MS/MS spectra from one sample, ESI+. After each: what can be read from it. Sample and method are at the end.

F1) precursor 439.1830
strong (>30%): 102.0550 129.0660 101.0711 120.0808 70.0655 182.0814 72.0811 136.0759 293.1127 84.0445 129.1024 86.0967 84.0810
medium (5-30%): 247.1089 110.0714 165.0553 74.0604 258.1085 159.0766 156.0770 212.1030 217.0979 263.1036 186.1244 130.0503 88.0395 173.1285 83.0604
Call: [M+H]+ of C19H26N4O8; a weak lead is Glu-Gln-Tyr, NC(=O)CCC(NC(=O)C(N)CCC(=O)O)C(=O)NC(Cc1ccc(O)cc1)C(=O)O or something close to it. Observed at 35 s.
Assigned peaks: 70.0655 C4H8N+; 72.0811 C4H10N+; 74.0604 C3H8NO+; 83.0604 C4H7N2+; 84.0445 C4H6NO+; 84.0810 C5H10N+; 86.0967 C5H12N+; 88.0395 C3H6NO2+; 101.0711 C4H9N2O+; 102.0550 C4H8NO2+; 110.0714 C5H8N3+; 120.0808 C8H10N+; 129.0660 C5H9N2O2+; 129.1024 C6H13N2O+; 130.0503 C5H8NO3+; 136.0759 C8H10NO+; 156.0770 C6H10N3O2+; 159.0766 C6H11N2O3+; 165.0553 C9H9O3+; 173.1285 C8H17N2O2+; 182.0814 C9H12NO3+; 186.1244 C8H16N3O2+; 212.1030 C9H14N3O3+; 217.0979 C12H13N2O2+; 247.1089 C13H15N2O3+; 258.1085 C10H16N3O5+; 263.1036 C13H15N2O4+; 293.1127 C14H17N2O5+

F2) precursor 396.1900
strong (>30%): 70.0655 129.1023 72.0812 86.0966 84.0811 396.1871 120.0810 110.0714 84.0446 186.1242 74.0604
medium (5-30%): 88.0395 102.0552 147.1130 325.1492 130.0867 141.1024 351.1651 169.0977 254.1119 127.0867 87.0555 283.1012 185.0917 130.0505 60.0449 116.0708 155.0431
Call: Fragments with one fitting formula: 169.0977 C8H13N2O2+, 147.1130 C6H15N2O2+, 141.1024 C7H13N2O+, 130.0867 C6H12NO2+, 130.0505 C5H8NO3+, 129.1023 C6H13N2O+, 127.0867 C6H11N2O+, 120.0810 C8H10N+, 116.0708 C5H10NO2+, 110.0714 C5H8N3+, 102.0552 C4H8NO2+, 88.0395 C3H6NO2+, 87.0555 C3H7N2O+, 86.0966 C5H12N+, 84.0811 C5H10N+, 84.0446 C4H6NO+, 74.0604 C3H8NO+, 72.0812 C4H10N+, 70.0655 C4H8N+, 60.0449 C2H6NO+. Observed at 36 s.

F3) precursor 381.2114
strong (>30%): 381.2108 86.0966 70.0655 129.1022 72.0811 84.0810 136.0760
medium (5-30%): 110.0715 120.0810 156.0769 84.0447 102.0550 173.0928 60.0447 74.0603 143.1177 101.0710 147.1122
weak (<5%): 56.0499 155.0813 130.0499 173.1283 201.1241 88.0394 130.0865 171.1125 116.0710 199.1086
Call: Fragments with one fitting formula: 173.0928 C7H13N2O3+, 156.0769 C6H10N3O2+, 136.0760 C8H10NO+, 130.0499 C5H8NO3+, 129.1022 C6H13N2O+, 120.0810 C8H10N+, 110.0715 C5H8N3+, 102.0550 C4H8NO2+, 101.0710 C4H9N2O+, 88.0394 C3H6NO2+, 86.0966 C5H12N+, 84.0810 C5H10N+, 84.0447 C4H6NO+, 74.0603 C3H8NO+, 72.0811 C4H10N+, 70.0655 C4H8N+, 60.0447 C2H6NO+, 56.0499 C3H6N+. Observed at 36 s.

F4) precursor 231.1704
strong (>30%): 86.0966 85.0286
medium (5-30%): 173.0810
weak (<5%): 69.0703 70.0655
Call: C11H23N2O3+; most likely C11H22N2O3 as [M+H]+. No structure assigned. Likely class: Carboxylic acids and derivatives. Observed at 37 s.
Candidates for C11H22N2O3 [M+H]+, with the chance of each: H-Ile-Val-OH, CCC(C)C(N)C(=O)NC(C(=O)O)C(C)C: 0.11; Leucylvaline, CC(C)CC(N)C(=O)NC(C(=O)O)C(C)C: 0.05; none of these: 0.84
Assigned peaks: 69.0703 C5H9+; 70.0655 C4H8N+; 85.0286 C4H5O2+; 86.0966 C5H12N+

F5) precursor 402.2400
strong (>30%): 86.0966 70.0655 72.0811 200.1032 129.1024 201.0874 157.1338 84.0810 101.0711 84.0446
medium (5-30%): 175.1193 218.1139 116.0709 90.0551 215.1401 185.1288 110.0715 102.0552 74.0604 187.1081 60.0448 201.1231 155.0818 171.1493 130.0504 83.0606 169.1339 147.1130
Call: Formula candidates: C22H32N3O4+, score 0.09. Fragments with one fitting formula: 171.1493 C9H19N2O+, 169.1339 C9H17N2O+, 157.1338 C8H17N2O+, 155.0818 C7H11N2O2+, 147.1130 C6H15N2O2+, 130.0504 C5H8NO3+, 129.1024 C6H13N2O+, 116.0709 C5H10NO2+, 110.0715 C5H8N3+, 102.0552 C4H8NO2+, 101.0711 C4H9N2O+, 90.0551 C3H8NO2+, 86.0966 C5H12N+, 84.0810 C5H10N+, 84.0446 C4H6NO+, 83.0606 C4H7N2+, 74.0604 C3H8NO+, 72.0811 C4H10N+, 70.0655 C4H8N+, 60.0448 C2H6NO+. Observed at 37 s.

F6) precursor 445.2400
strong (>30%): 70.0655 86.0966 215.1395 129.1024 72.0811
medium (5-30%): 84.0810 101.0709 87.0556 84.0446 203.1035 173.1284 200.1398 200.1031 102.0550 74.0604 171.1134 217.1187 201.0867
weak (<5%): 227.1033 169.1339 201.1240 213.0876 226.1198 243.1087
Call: C18H33N6O7+; most likely C18H32N6O7 as [M+H]+. No structure assigned. A better scan would help confirm this. Observed at 37 s.
Candidates for C18H32N6O7 [M+H]+, with the chance of each: CC(N)C(=O)NC(CC(N)=O)C(=O)NC(C(=O)NC(C)C(=O)NC(C)C(=O)O)C(C)C (in silico): 0.12; none of these: 0.88
Assigned peaks: 70.0655 C4H8N+; 72.0811 C4H10N+; 74.0604 C3H8NO+; 84.0446 C4H6NO+; 84.0810 C5H10N+; 86.0966 C5H12N+; 87.0556 C3H7N2O+; 101.0709 C4H9N2O+; 102.0550 C4H8NO2+; 129.1024 C6H13N2O+; 169.1339 C9H17N2O+; 171.1134 C8H15N2O2+; 173.1284 C8H17N2O2+; 200.1031 C8H14N3O3+; 200.1398 C9H18N3O2+; 201.0867 C8H13N2O4+; 201.1240 C9H17N2O3+; 213.0876 C9H13N2O4+; 215.1395 C10H19N2O3+; 217.1187 C9H17N2O4+; 226.1198 C10H16N3O3+; 227.1033 C10H15N2O4+; 243.1087 C9H15N4O4+

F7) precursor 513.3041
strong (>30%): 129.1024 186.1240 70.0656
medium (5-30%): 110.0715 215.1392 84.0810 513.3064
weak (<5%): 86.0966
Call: Tentative composition C23H41N6O7+. This ion alone may not settle the call. Observed at 37 s.
Assigned peaks: 70.0656 C4H8N+; 84.0810 C5H10N+; 86.0966 C5H12N+; 110.0715 C5H8N3+; 129.1024 C6H13N2O+; 186.1240 C8H16N3O2+; 215.1392 C10H19N2O3+; 513.3064 precursor

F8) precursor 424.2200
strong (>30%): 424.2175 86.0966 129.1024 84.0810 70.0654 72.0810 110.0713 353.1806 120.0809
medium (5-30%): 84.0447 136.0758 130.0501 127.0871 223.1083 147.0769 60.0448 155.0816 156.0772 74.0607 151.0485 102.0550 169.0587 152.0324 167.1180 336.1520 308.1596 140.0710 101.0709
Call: Formula candidates: C19H30N5O6+, score 0.10. Fragments with one fitting formula: 167.1180 C9H15N2O+, 156.0772 C6H10N3O2+, 155.0816 C7H11N2O2+, 147.0769 C5H11N2O3+, 140.0710 C7H10NO2+, 136.0758 C8H10NO+, 130.0501 C5H8NO3+, 129.1024 C6H13N2O+, 127.0871 C6H11N2O+, 120.0809 C8H10N+, 110.0713 C5H8N3+, 102.0550 C4H8NO2+, 101.0709 C4H9N2O+, 86.0966 C5H12N+, 84.0810 C5H10N+, 84.0447 C4H6NO+, 74.0607 C3H8NO+, 72.0810 C4H10N+, 70.0654 C4H8N+, 60.0448 C2H6NO+. Observed at 38 s.

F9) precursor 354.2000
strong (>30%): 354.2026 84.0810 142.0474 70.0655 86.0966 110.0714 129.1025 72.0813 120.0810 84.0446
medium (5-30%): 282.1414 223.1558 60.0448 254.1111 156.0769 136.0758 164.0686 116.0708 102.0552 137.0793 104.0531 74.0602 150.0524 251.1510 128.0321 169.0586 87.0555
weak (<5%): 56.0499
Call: C15H29N3NaO5+; most likely C15H29N3O5 as [M+Na]+. No structure assigned. Observed at 38 s.
Assigned peaks: 56.0499 C3H6N+; 60.0448 C2H6NO+; 70.0655 C4H8N+; 72.0813 C4H10N+; 74.0602 C3H8NO+; 84.0446 C4H6NO+; 84.0810 C5H10N+; 86.0966 C5H12N+; 87.0555 C3H7N2O+; 102.0552 C4H8NO2+; 110.0714 C5H8N3+; 116.0708 C5H10NO2+; 120.0810 C8H10N+; 128.0321 C3H7NNaO3+; 129.1025 C6H13N2O+; 136.0758 C8H10NO+; 142.0474 C4H9NNaO3+; 150.0524 C6H9NNaO2+; 156.0769 C6H10N3O2+; 164.0686 C7H11NNaO2+; 169.0586 C5H10N2NaO3+; 254.1111 C9H17N3NaO4+; 354.2026 precursor

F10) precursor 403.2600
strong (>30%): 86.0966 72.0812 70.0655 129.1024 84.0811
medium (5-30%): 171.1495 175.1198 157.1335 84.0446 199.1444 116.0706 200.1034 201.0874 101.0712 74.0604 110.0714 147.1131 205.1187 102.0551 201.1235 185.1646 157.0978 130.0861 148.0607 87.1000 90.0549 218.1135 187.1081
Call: Formula candidates: C23H35N2O4+, score 0.26. Fragments with one fitting formula: 171.1495 C9H19N2O+, 157.1335 C8H17N2O+, 157.0978 C7H13N2O2+, 148.0607 C5H10NO4+, 147.1131 C6H15N2O2+, 129.1024 C6H13N2O+, 116.0706 C5H10NO2+, 110.0714 C5H8N3+, 102.0551 C4H8NO2+, 101.0712 C4H9N2O+, 90.0549 C3H8NO2+, 86.0966 C5H12N+, 84.0811 C5H10N+, 84.0446 C4H6NO+, 74.0604 C3H8NO+, 72.0812 C4H10N+, 70.0655 C4H8N+. Observed at 39 s.

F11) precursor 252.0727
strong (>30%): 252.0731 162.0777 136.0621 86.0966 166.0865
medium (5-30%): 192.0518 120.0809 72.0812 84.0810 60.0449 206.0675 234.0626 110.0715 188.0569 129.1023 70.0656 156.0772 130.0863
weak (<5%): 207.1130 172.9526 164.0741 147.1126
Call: [M+H]+ of C9H9N5O4; best candidate, uncertain: 2-(9H-purin-6-ylamino)butanedioic acid, O=C(O)CC(Nc1ncnc2[nH]cnc12)C(=O)O. Observed at 39 s.
Candidates for C9H9N5O4 [M+H]+, with the chance of each: 2-(9H-purin-6-ylamino)butanedioic acid, O=C(O)CC(Nc1ncnc2[nH]cnc12)C(=O)O: 0.52; O=C(O)CC(N=c1ncnc2[nH][nH]cc1-2)C(=O)O (in silico): 0.04; none of these: 0.44
Assigned peaks: 60.0449 C2H6NO+; 110.0715 C5H8N3+; 136.0621 C5H6N5+; 156.0772 C6H10N3O2+; 162.0777 C7H8N5+; 188.0569 C8H6N5O+; 192.0518 C7H6N5O2+; 206.0675 C8H8N5O2+; 234.0626 C9H8N5O3+; 252.0731 precursor

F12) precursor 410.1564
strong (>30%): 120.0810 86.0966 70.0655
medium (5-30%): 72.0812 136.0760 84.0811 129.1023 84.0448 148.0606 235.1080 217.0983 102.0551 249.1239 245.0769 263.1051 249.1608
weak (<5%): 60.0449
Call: [M+H]+ of C18H23N3O8; a weak lead is Phe-Asp-Glu, NC(Cc1ccccc1)C(=O)NC(CC(=O)O)C(=O)NC(CCC(=O)O)C(=O)O or something close to it. Observed at 40 s.
Candidates for C18H23N3O8 [M+H]+, with the chance of each: Phe-Asp-Glu, NC(Cc1ccccc1)C(=O)NC(CC(=O)O)C(=O)NC(CCC(=O)O)C(=O)O: 0.15; none of these: 0.85
Assigned peaks: 60.0449 C2H6NO+; 70.0655 C4H8N+; 72.0812 C4H10N+; 84.0448 C4H6NO+; 84.0811 C5H10N+; 86.0966 C5H12N+; 102.0551 C4H8NO2+; 120.0810 C8H10N+; 129.1023 C6H13N2O+; 136.0760 C8H10NO+; 148.0606 C5H10NO4+; 217.0983 C12H13N2O2+; 235.1080 C12H15N2O3+; 245.0769 C9H13N2O6+; 249.1239 C13H17N2O3+; 249.1608 C14H21N2O2+

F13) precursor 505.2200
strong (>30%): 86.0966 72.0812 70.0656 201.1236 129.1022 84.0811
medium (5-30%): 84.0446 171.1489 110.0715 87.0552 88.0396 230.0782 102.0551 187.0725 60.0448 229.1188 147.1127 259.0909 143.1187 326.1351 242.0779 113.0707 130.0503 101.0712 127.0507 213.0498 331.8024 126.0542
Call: Fragments with one fitting formula: 147.1127 C6H15N2O2+, 143.1187 C7H15N2O+, 130.0503 C5H8NO3+, 129.1022 C6H13N2O+, 127.0507 C5H7N2O2+, 113.0707 C5H9N2O+, 110.0715 C5H8N3+, 102.0551 C4H8NO2+, 101.0712 C4H9N2O+, 88.0396 C3H6NO2+, 87.0552 C3H7N2O+, 86.0966 C5H12N+, 84.0811 C5H10N+, 84.0446 C4H6NO+, 72.0812 C4H10N+, 70.0656 C4H8N+, 60.0448 C2H6NO+. Observed at 40 s.

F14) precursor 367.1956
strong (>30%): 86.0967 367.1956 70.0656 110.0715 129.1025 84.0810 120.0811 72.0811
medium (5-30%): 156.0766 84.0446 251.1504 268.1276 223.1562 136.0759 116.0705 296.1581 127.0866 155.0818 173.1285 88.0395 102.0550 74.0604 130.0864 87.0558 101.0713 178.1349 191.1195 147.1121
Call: C15H28N4NaO5+; most likely C15H28N4O5 as [M+Na]+. No structure assigned. This ion alone may not settle the call. Observed at 40 s.
Assigned peaks: 70.0656 C4H8N+; 72.0811 C4H10N+; 74.0604 C3H8NO+; 84.0446 C4H6NO+; 84.0810 C5H10N+; 86.0967 C5H12N+; 87.0558 C3H7N2O+; 88.0395 C3H6NO2+; 101.0713 C4H9N2O+; 102.0550 C4H8NO2+; 110.0715 C5H8N3+; 116.0705 C5H10NO2+; 120.0811 C8H10N+; 127.0866 C6H11N2O+; 129.1025 C6H13N2O+; 130.0864 C6H12NO2+; 136.0759 C8H10NO+; 147.1121 C6H15N2O2+; 155.0818 C7H11N2O2+; 156.0766 C6H10N3O2+; 173.1285 C8H17N2O2+; 178.1349 C10H16N3+; 223.1562 C11H19N4O+; 251.1504 C12H19N4O2+; 268.1276 C10H19N3NaO4+; 296.1581 C12H23N3NaO4+; 367.1956 precursor

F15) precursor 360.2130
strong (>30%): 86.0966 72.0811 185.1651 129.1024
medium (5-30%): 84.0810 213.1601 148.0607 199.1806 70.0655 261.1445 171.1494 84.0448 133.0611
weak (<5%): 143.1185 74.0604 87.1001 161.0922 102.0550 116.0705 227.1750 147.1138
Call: [M+H]+ of C16H29N3O6; a weak lead is Leu-Val-Glu, CC(C)CC(N)C(=O)NC(C(=O)NC(CCC(=O)O)C(=O)O)C(C)C or something close to it. Observed at 40 s.
Candidates for C16H29N3O6 [M+H]+, with the chance of each: Val-Ile-Glu, CCC(C)C(NC(=O)C(N)C(C)C)C(=O)NC(CCC(=O)O)C(=O)O: 0.06; Leu-Val-Glu, CC(C)CC(N)C(=O)NC(C(=O)NC(CCC(=O)O)C(=O)O)C(C)C: 0.04; Ile-Val-Glu, CCC(C)C(N)C(=O)NC(C(=O)NC(CCC(=O)O)C(=O)O)C(C)C: 0.04; none of these: 0.86
Assigned peaks: 70.0655 C4H8N+; 72.0811 C4H10N+; 74.0604 C3H8NO+; 84.0448 C4H6NO+; 84.0810 C5H10N+; 86.0966 C5H12N+; 102.0550 C4H8NO2+; 116.0705 C5H10NO2+; 129.1024 C6H13N2O+; 133.0611 C4H9N2O3+; 143.1185 C7H15N2O+; 147.1138 C6H15N2O2+; 148.0607 C5H10NO4+; 161.0922 C6H13N2O3+; 171.1494 C9H19N2O+; 185.1651 C10H21N2O+; 199.1806 C11H23N2O+; 213.1601 C11H21N2O2+; 227.1750 C12H23N2O2+; 261.1445 C11H21N2O5+

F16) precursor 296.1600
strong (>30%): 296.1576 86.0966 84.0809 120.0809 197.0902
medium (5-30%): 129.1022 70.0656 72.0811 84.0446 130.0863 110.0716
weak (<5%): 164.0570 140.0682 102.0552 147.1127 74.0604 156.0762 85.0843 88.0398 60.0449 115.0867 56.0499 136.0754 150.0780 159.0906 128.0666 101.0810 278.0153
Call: C12H23N3NaO4+; most likely C12H23N3O4 as [M+Na]+. No structure assigned. Observed at 41 s.
Assigned peaks: 56.0499 C3H6N+; 60.0449 C2H6NO+; 70.0656 C4H8N+; 72.0811 C4H10N+; 74.0604 C3H8NO+; 84.0446 C4H6NO+; 84.0809 C5H10N+; 86.0966 C5H12N+; 88.0398 C3H6NO2+; 102.0552 C4H8NO2+; 110.0716 C5H8N3+; 115.0867 C5H11N2O+; 120.0809 C8H10N+; 129.1022 C6H13N2O+; 130.0863 C6H12NO2+; 136.0754 C8H10NO+; 140.0682 C5H11NNaO2+; 147.1127 C6H15N2O2+; 197.0902 C7H14N2NaO3+; 296.1576 precursor

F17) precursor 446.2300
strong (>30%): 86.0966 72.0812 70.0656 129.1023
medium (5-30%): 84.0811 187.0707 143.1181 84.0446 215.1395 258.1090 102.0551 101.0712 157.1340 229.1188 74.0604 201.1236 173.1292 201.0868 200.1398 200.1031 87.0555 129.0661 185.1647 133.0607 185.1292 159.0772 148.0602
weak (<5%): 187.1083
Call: Fragments with one fitting formula: 159.0772 C6H11N2O3+, 157.1340 C8H17N2O+, 143.1181 C7H15N2O+, 129.1023 C6H13N2O+, 129.0661 C5H9N2O2+, 102.0551 C4H8NO2+, 101.0712 C4H9N2O+, 87.0555 C3H7N2O+, 86.0966 C5H12N+, 84.0811 C5H10N+, 84.0446 C4H6NO+, 74.0604 C3H8NO+, 72.0812 C4H10N+, 70.0656 C4H8N+. Observed at 42 s.

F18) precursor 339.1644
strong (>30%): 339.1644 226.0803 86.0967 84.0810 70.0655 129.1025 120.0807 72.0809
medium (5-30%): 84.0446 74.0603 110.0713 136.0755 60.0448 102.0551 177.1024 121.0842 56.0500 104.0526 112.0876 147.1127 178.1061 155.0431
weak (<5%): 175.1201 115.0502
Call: Tentative composition C13H24N4NaO5+. Observed at 42 s.
Assigned peaks: 56.0500 C3H6N+; 60.0448 C2H6NO+; 70.0655 C4H8N+; 72.0809 C4H10N+; 74.0603 C3H8NO+; 84.0446 C4H6NO+; 84.0810 C5H10N+; 86.0967 C5H12N+; 102.0551 C4H8NO2+; 110.0713 C5H8N3+; 112.0876 C5H10N3+; 115.0502 C4H7N2O2+; 120.0807 C8H10N+; 129.1025 C6H13N2O+; 136.0755 C8H10NO+; 147.1127 C6H15N2O2+; 155.0431 C4H8N2NaO3+; 177.1024 C10H13N2O+; 226.0803 C7H13N3NaO4+; 339.1644 precursor

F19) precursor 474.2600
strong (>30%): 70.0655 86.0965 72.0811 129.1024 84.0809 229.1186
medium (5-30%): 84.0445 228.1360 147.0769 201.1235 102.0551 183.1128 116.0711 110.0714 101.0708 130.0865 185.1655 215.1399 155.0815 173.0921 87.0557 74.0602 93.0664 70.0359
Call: Formula candidates: C25H36N3O6+, score 0.42. Fragments with one fitting formula: 173.0921 C7H13N2O3+, 155.0815 C7H11N2O2+, 147.0769 C5H11N2O3+, 130.0865 C6H12NO2+, 129.1024 C6H13N2O+, 116.0711 C5H10NO2+, 110.0714 C5H8N3+, 102.0551 C4H8NO2+, 101.0708 C4H9N2O+, 87.0557 C3H7N2O+, 86.0965 C5H12N+, 84.0809 C5H10N+, 84.0445 C4H6NO+, 74.0602 C3H8NO+, 72.0811 C4H10N+, 70.0655 C4H8N+. Observed at 43 s.

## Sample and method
Organism or sample type: Mus musculus
Acquired on: Q Exactive
Sample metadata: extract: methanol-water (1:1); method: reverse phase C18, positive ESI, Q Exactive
Study: ABX 3D Mouse Plates 1-16
Accession: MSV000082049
